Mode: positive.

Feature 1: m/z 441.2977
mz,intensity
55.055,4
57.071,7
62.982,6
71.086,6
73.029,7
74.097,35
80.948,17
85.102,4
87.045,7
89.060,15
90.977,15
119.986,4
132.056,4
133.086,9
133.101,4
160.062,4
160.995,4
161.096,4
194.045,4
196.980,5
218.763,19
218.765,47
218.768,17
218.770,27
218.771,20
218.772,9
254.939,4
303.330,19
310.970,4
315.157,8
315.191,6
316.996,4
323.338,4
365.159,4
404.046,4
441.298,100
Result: Composition C26H42NaO4+; not identified further. Some main peaks are unassigned, so the spectrum may be mixed. Retention time: 1976 s.

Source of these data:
Source: Vipera
MS platform: Q Exactive HF
Preparation in this study: Venom samples analysed native or reduced with TCEP; top-down LC-MS/MS on Q Exactive HF.
Treatment: native (not reduced)
Material: venom
Dataset: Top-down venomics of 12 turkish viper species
